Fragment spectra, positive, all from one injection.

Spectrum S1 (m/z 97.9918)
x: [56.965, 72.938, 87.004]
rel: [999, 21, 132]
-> Likely inorganic or metal-containing ion. This scan alone may not settle the call. Confidence 0.78. Elutes at 0.8 min.

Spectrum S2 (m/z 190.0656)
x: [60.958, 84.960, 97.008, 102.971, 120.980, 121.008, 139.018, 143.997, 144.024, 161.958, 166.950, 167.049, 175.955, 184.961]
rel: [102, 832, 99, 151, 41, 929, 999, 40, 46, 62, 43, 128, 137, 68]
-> Probably not a sample metabolite as such: calcium adduct ion, CaC8H12N3+. Confidence 0.65. Elutes at 0.9 min.

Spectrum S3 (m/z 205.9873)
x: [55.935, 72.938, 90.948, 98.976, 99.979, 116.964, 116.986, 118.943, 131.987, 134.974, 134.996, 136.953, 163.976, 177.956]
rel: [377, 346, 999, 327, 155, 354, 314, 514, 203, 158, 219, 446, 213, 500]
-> Likely inorganic or metal-containing ion. Confidence 0.80. Elutes at 0.9 min.

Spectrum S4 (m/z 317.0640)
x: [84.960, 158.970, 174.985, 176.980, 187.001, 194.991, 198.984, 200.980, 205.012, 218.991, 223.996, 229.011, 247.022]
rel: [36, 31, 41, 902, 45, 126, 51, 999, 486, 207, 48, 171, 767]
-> Candidate ion formulas, none certain: C14H14NaO7+, score 0.30. Elutes at 0.9 min.

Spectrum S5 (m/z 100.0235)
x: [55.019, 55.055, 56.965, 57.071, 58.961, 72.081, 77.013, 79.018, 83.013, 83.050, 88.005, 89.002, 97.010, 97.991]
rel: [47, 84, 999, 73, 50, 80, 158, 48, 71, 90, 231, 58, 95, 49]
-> No confident match or formula. Elutes at 0.9 min.

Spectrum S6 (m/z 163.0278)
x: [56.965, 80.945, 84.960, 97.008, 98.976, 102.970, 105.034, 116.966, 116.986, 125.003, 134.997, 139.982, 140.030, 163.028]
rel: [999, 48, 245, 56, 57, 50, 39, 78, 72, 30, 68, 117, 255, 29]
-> Probably not a sample metabolite as such: calcium adduct ion, CaC4H11O4+. Confidence 0.63. Elutes at 0.9 min.

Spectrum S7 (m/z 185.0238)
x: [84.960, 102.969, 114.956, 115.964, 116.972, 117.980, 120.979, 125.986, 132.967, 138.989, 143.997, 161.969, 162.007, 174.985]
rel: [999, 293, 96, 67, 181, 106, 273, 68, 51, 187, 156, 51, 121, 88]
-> Likely inorganic or metal-containing ion. Confidence 0.80. Elutes at 0.9 min.

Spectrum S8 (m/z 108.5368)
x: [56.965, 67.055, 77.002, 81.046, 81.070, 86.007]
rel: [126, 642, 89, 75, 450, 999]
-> No confident match or formula. Elutes at 0.9 min.

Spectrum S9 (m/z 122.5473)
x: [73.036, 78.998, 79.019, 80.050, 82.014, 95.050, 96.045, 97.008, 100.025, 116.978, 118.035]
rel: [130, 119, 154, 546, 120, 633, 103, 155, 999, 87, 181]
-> No annotation. Elutes at 0.9 min.

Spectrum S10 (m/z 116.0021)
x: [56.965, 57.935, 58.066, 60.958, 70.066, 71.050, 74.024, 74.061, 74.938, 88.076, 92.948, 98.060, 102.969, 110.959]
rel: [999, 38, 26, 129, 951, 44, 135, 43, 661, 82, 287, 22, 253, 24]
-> Unknown. Elutes at 0.9 min.

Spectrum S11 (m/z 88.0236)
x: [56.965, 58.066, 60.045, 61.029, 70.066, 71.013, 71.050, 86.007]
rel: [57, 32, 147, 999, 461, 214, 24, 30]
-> No confident match or formula. Elutes at 0.9 min.

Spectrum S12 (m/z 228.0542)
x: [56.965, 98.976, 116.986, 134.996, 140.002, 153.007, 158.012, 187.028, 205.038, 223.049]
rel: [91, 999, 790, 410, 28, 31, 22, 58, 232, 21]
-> Probably not a sample metabolite as such: calcium adduct ion, CaC8H14NO4+. Confidence 0.91. Elutes at 0.9 min.

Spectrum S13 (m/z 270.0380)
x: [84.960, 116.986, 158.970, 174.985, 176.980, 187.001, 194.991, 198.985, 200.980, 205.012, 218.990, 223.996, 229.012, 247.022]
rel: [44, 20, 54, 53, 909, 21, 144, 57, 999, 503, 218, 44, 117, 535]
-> Likely metal adduct ion. Confidence 0.69. Elutes at 0.9 min.

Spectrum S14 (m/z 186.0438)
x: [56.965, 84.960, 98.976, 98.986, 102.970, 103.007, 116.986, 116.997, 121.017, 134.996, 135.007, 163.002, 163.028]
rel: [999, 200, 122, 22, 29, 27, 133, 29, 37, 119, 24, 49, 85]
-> Probably not a sample metabolite as such: calcium adduct ion, CaC6H12NO3+. Confidence 0.90. Elutes at 0.9 min.

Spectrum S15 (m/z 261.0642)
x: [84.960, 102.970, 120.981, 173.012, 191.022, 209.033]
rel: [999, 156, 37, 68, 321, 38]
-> Probably not a sample metabolite as such: calcium adduct ion, CaC9H17O6+. Confidence 0.92. Elutes at 0.9 min.

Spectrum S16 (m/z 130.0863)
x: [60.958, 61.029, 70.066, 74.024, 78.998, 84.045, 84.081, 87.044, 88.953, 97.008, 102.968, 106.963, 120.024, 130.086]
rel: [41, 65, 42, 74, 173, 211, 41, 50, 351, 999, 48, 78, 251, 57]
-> Ion formula probably C6H12NO2+. Some main peaks are unassigned, so the spectrum may be mixed. Elutes at 0.9 min.

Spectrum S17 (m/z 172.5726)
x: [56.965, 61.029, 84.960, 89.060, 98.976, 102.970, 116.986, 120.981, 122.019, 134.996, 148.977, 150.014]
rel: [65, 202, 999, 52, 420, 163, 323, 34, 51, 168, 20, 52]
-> Likely inorganic or metal-containing ion. This scan alone may not settle the call. Confidence 0.78. Elutes at 1.0 min.

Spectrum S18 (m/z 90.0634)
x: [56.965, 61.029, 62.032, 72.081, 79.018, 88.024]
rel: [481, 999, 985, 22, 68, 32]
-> Losses from the precursor: C2H4 to 62.032. Elutes at 1.0 min.

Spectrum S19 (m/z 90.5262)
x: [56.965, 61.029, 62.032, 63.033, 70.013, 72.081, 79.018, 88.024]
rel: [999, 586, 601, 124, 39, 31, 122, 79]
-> No annotation. Elutes at 1.0 min.

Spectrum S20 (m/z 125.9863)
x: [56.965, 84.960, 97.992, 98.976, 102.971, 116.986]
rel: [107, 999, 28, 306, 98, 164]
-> Likely inorganic or metal-containing ion. Confidence 0.80. Elutes at 1.0 min.

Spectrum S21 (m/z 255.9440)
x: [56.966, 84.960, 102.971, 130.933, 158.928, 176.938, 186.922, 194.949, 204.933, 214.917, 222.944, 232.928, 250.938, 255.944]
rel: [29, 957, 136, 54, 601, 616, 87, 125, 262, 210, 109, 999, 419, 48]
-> Likely inorganic or metal-containing ion. Confidence 0.80. Elutes at 1.0 min.

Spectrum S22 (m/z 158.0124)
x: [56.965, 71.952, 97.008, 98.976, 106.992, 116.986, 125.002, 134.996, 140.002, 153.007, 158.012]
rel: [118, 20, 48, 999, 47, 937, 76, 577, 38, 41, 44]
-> Probably not a sample metabolite as such: calcium adduct ion, CaC4H8NO3+. Confidence 0.91. Elutes at 1.0 min.

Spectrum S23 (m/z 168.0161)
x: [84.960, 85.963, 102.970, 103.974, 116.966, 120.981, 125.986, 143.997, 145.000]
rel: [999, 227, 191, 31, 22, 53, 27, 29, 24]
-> Likely inorganic or metal-containing ion. Confidence 0.80. Elutes at 1.0 min.

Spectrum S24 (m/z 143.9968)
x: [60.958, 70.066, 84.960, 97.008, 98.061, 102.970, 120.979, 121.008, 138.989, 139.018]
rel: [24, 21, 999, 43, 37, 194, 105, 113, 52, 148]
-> Probably not a sample metabolite as such: calcium adduct ion, CaC4H5N2Na+. Confidence 0.80. Elutes at 1.0 min.

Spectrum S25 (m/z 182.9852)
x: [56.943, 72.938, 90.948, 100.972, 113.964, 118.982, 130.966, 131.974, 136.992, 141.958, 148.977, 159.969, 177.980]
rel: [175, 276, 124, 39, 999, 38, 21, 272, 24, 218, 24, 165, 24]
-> Likely inorganic or metal-containing ion. Confidence 0.80. Elutes at 1.0 min.

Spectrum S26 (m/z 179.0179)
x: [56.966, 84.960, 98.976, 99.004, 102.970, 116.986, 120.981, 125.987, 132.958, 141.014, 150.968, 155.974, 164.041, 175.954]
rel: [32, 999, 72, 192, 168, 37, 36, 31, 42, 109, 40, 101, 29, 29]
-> Likely inorganic or metal-containing ion. Confidence 0.80. Elutes at 1.0 min.

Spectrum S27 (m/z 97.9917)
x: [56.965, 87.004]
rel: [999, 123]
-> Likely inorganic or metal-containing ion. This scan alone may not settle the call. Confidence 0.78. Elutes at 1.0 min.

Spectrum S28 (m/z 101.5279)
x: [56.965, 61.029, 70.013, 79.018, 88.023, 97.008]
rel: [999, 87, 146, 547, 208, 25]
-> No annotation. Elutes at 1.0 min.

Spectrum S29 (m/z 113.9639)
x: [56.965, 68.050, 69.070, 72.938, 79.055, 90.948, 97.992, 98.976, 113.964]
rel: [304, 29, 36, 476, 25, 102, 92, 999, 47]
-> Probably not a sample metabolite as such: iron adduct ion, FeC2H4NO+. Confidence 0.97. Elutes at 1.0 min.

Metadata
Instrument: Q Exactive Plus
Study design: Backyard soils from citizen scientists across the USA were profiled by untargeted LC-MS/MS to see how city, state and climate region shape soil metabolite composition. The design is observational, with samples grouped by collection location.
Run type: blank
Method: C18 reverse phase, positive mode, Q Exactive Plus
Dataset: Universtiy of Oklahoma USA soils 2019
MassIVE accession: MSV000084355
